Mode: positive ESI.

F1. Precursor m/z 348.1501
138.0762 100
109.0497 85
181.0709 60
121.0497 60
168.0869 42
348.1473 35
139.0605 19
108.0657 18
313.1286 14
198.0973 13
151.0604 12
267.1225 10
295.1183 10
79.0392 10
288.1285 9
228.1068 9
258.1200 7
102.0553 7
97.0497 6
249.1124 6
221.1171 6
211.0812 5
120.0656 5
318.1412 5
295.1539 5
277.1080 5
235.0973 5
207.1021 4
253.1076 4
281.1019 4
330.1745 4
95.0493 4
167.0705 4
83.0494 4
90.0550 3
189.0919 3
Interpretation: Losses from the precursor: C6H12O6 to 168.0869. Low-mass fragments fit 151.0604 C5H11O5+, 121.0497 C4H9O4+, 109.0497 C3H9O4+, 108.0657 C3H10NO3+, 102.0553 C4H8NO2+, 79.0392 C2H7O3+. No formula scored well. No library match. Elutes at 4.7 min.

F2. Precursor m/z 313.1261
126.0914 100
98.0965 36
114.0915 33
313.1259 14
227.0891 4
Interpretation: The ion is C13H22NaO7+. This ion alone may not settle the call. Much of the strong signal is not assigned to this ion. Elutes at 5.9 min.

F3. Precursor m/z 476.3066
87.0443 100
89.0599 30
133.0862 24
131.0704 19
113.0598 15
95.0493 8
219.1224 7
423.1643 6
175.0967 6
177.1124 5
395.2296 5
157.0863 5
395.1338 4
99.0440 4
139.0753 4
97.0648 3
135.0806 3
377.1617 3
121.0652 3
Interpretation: [M+NH4]+ of C20H42O11, probably decaethylene glycol, OCCOCCOCCOCCOCCOCCOCCOCCOCCOCCO. Confidence 0.71. Elutes at 4.8 min.
Structure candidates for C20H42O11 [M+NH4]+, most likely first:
  71% decaethylene glycol, OCCOCCOCCOCCOCCOCCOCCOCCOCCOCCO
  3% COC(COCCOCCOCCOCCOCCOCCOCCOCCO)OC
  26% none of these
Assigned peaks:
  87.0443 C4H7O2+
  89.0599 C4H9O2+ from *CCOCCO
  95.0493 C6H7O+
  113.0598 C6H9O2+
  131.0704 C6H11O3+
  133.0862 C6H13O3+ from *CCOCCOCCO
  157.0863 C8H13O3+
  175.0967 C8H15O4+
  177.1124 C8H17O4+ from *CCOCCOCCOCCO
  219.1224 C10H19O5+

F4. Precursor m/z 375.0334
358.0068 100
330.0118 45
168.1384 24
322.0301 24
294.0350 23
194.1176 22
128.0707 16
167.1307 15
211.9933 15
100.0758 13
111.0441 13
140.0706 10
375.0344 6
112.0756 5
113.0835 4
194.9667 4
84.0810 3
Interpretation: Losses from the precursor: NH3 to 358.0068, CH3NO to 330.0118. Tentative formulas, best first: C15H17Cl2N2O3S+ (91% of fragment height). Top candidate: [M+H]+ of C15H16Cl2N2O3S. Under C15H17Cl2N2O3S+: main product ions: 358.0068 C15H14Cl2NO3S+, 330.0118 C14H14Cl2NO2S+, 294.0350 C14H13ClNO2S+, 211.9933 C9H7ClNOS+, 194.1176 C11H16NO2+, 140.0706 C7H10NO2+, 128.0707 C6H10NO2+, 112.0756 C6H10NO+, 111.0441 C6H7O2+, 100.0758 C5H10NO+. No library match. Elutes at 6.1 min.

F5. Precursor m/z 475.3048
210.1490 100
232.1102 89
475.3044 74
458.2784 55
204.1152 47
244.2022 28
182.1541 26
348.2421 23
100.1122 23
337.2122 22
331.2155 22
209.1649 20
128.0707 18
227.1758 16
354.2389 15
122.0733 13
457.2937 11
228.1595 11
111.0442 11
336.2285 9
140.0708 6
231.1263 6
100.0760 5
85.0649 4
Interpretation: Losses from the precursor: NH3 to 458.2784, H2O to 457.2937. Tentative formulas, best first: C22H44N4O5P+ (100% of fragment height); C27H40N4NaO2+ (96% of fragment height). Under C22H44N4O5P+: fragment formulas: 458.2784 C22H41N3O5P+, 457.2937 C22H42N4O4P+, 348.2421 C16H35N3O3P+, 331.2155 C16H32N2O3P+, 244.2022 C12H26N3O2+, 232.1102 C10H19NO3P+, 227.1758 C12H23N2O2+, 210.1490 C12H20NO2+, 209.1649 C12H21N2O+, 182.1541 C11H20NO+, 140.0708 C7H10NO2+, 128.0707 C6H10NO2+, 111.0442 C6H7O2+, 100.1122 C6H14N+, 100.0760 C5H10NO+. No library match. Elutes at 5.9 min.

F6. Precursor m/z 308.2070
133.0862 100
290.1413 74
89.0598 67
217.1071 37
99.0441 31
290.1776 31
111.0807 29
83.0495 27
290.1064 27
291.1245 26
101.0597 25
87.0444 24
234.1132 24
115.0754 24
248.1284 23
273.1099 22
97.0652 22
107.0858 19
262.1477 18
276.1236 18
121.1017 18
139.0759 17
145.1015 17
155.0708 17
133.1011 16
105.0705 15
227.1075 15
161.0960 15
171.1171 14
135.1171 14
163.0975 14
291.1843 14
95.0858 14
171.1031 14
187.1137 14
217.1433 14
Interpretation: Likely formula C14H26O6 ([M+NH4]+, ion C14H30NO6+). A better scan would help confirm this. Confidence 0.92. Elutes at 5.7 min.
Assigned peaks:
  83.0495 C5H7O+
  87.0444 C4H7O2+
  89.0598 C4H9O2+
  95.0858 C7H11+
  97.0652 C6H9O+
  99.0441 C5H7O2+
  101.0597 C5H9O2+
  105.0705 C8H9+
  107.0858 C8H11+
  111.0807 C7H11O+
  115.0754 C6H11O2+
  121.1017 C9H13+
  133.0862 C6H13O3+
  133.1011 C10H13+
  135.1171 C10H15+
  139.0759 C8H11O2+
  145.1015 C11H13+
  155.0708 C8H11O3+
  161.0960 C11H13O+
  163.0975 C7H15O4+
  217.1433 C11H21O4+ (C3H9NO2 lost)

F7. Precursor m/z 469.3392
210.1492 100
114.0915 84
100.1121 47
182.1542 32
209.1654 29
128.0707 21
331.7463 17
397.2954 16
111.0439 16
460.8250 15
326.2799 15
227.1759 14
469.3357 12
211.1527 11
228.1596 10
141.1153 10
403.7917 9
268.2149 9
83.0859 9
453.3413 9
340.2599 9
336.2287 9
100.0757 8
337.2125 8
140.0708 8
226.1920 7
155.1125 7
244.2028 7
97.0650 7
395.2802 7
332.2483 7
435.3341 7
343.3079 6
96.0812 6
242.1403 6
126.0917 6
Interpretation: Likely formula C24H44N4O5 ([M+H]+, ion C24H45N4O5+). Confidence 0.80. Elutes at 5.6 min.
Assigned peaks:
  83.0859 C6H11+
  96.0812 C6H10N+
  97.0650 C6H9O+
  100.0757 C5H10NO+
  100.1121 C6H14N+
  111.0439 C6H7O2+
  114.0915 C6H12NO+
  126.0917 C7H12NO+
  128.0707 C6H10NO2+
  140.0708 C7H10NO2+
  182.1542 C11H20NO+
  209.1654 C12H21N2O+
  210.1492 C12H20NO2+
  226.1920 C12H24N3O+
  227.1759 C12H23N2O2+
  228.1596 C12H22NO3+
  244.2028 C12H26N3O2+
  326.2799 C18H36N3O2+
  336.2287 C18H30N3O3+
  337.2125 C18H29N2O4+
  340.2599 C18H34N3O3+
  343.3079 C18H39N4O2+
  469.3357 C24H45N4O5+ (precursor)

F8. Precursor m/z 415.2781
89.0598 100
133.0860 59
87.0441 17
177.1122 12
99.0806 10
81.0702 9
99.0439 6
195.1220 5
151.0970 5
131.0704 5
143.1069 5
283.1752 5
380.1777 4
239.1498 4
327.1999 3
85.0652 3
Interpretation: Low-mass fragments fit 151.0970 C6H15O4+, 143.1069 C8H15O2+, 133.0860 C6H13O3+, 131.0704 C6H11O3+, 99.0806 C6H11O+, 99.0439 C5H7O2+, 89.0598 C4H9O2+, 87.0441 C4H7O2+, 81.0702 C6H9+. Possible markers: 133.0860 (polyethylene glycol unit), 89.0598 (polyethylene glycol unit). No formula scored well. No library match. Elutes at 6.1 min.

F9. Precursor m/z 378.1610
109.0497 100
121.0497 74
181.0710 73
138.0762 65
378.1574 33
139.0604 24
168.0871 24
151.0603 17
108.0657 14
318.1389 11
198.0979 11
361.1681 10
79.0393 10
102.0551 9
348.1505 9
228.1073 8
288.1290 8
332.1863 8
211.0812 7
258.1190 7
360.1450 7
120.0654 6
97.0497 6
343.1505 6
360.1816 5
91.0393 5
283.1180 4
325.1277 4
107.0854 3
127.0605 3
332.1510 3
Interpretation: Losses from the precursor: C2H4O2 to 318.1389, C6H12O6 to 198.0979. Low-mass fragments fit 151.0603 C5H11O5+, 121.0497 C4H9O4+, 120.0654 C4H10NO3+, 109.0497 C3H9O4+, 108.0657 C3H10NO3+, 102.0551 C4H8NO2+, 79.0393 C2H7O3+. No formula scored well. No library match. Elutes at 5.1 min.

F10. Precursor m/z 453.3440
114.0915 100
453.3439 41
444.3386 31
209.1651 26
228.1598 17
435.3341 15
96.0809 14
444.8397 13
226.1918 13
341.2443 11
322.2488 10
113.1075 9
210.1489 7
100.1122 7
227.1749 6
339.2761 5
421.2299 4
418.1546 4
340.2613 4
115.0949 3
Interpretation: Tentatively O=C1CCCCCNC(=O)CCCCCNC(=O)CCCCCNC(=O)CCCCCN1 (C24H44N4O4, [M+H]+). Confidence 0.55. Elutes at 5.6 min.
Structure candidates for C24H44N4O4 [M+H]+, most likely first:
  55% O=C1CCCCCNC(=O)CCCCCNC(=O)CCCCCNC(=O)CCCCCN1
  45% none of these
Assigned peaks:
  96.0809 C6H10N+
  100.1122 C6H14N+
  113.1075 C6H13N2+
  114.0915 C6H12NO+
  209.1651 C12H21N2O+
  210.1489 C12H20NO2+
  226.1918 C12H24N3O+
  227.1749 C12H23N2O2+
  228.1598 C12H22NO3+
  322.2488 C18H32N3O2+
  339.2761 C18H35N4O2+
  341.2443 C18H33N2O4+
  435.3341 C24H43N4O3+ (H2O lost)
  453.3439 C24H45N4O4+ (precursor)

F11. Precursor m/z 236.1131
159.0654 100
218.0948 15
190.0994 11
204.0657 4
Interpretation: [M+NH4]+ of C9H14O6, probably triacetin, CC(=O)OCC(COC(C)=O)OC(C)=O. Confidence 0.71. Elutes at 5.4 min.
Structure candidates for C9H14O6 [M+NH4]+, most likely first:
  71% triacetin, CC(=O)OCC(COC(C)=O)OC(C)=O
  10% 1,1-diacetyloxypropan-2-yl acetate, CC(=O)OC(C)C(OC(C)=O)OC(C)=O
  19% none of these
Assigned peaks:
  159.0654 C7H11O4+ (C2H7NO2 lost)

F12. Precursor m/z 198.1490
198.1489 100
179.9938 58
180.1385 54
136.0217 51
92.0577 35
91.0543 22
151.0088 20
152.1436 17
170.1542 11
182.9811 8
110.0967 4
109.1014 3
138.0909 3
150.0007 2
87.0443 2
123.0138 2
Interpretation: The ion is C11H20NO2+. Elutes at 5.6 min.

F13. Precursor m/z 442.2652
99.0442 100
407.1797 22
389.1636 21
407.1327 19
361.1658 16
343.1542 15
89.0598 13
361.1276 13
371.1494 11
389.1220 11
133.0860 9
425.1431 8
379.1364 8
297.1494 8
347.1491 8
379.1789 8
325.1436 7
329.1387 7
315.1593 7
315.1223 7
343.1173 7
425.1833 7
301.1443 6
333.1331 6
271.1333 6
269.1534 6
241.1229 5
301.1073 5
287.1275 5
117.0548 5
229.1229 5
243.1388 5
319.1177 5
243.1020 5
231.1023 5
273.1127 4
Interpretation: Tentatively C=CC(=O)OCCOCCOCCOCCOCCOCCOCCOCCO or a related isomer (C19H36O10, [M+NH4]+). Much of the strong signal is not assigned to this ion. Elutes at 5.3 min.

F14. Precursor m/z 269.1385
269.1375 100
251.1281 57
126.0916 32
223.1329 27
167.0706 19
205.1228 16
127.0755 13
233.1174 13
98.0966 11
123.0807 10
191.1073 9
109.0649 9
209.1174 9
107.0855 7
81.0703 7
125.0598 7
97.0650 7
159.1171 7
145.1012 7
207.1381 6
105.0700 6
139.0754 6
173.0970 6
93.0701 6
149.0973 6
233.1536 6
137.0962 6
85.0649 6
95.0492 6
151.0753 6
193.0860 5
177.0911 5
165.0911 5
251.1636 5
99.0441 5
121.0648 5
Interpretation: Likely formula C14H20O5 ([M+H]+, ion C14H21O5+). Confidence 0.85. Elutes at 5.7 min.
Assigned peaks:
  81.0703 C6H9+
  85.0649 C5H9O+
  93.0701 C7H9+
  95.0492 C6H7O+
  97.0650 C6H9O+
  99.0441 C5H7O2+
  105.0700 C8H9+
  107.0855 C8H11+
  109.0649 C7H9O+
  121.0648 C8H9O+
  123.0807 C8H11O+
  125.0598 C7H9O2+
  127.0755 C7H11O2+
  137.0962 C9H13O+
  139.0754 C8H11O2+
  145.1012 C11H13+
  151.0753 C9H11O2+
  159.1171 C12H15+
  165.0911 C10H13O2+
  167.0706 C9H11O3+
  173.0970 C12H13O+ (C2H8O4 lost)
  177.0911 C11H13O2+ (C3H8O3 lost)
  191.1073 C12H15O2+ (C2H6O3 lost)
  193.0860 C11H13O3+ (C3H8O2 lost)
  205.1228 C13H17O2+ (CH2O2 + H2O lost)
  207.1381 C13H19O2+ (CH2O3 lost)
  209.1174 C12H17O3+ (C2H4O2 lost)
  223.1329 C13H19O3+ (CH2O2 lost)
  233.1174 C14H17O3+ (2 H2O lost)
  251.1281 C14H19O4+ (H2O lost)
  269.1375 C14H21O5+ (precursor)

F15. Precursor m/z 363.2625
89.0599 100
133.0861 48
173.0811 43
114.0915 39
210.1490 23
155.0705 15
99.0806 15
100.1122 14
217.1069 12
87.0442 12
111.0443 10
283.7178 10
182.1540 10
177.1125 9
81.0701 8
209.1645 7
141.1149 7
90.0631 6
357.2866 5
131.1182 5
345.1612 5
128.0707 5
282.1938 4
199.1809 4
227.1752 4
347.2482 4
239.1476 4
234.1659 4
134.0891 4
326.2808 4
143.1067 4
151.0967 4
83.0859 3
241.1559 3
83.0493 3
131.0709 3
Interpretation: Low-mass fragments fit 155.0705 C8H11O3+, 133.0861 C6H13O3+, 131.1182 C6H15N2O+, 114.0915 C6H12NO+, 111.0443 C6H7O2+, 100.1122 C6H14N+, 99.0806 C6H11O+, 89.0599 C4H9O2+, 87.0442 C4H7O2+, 81.0701 C6H9+. Possible markers: 133.0861 (polyethylene glycol unit), 89.0599 (polyethylene glycol unit). No formula scored well. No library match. Elutes at 5.7 min.

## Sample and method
Source given for the study: environmental samples
Mass spectrometer: Q Exactive
Sample: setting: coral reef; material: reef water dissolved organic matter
Data set: Moorea2021 Diel PearlJam Recharge
Keywords: Coral reefs, DOM
MassIVE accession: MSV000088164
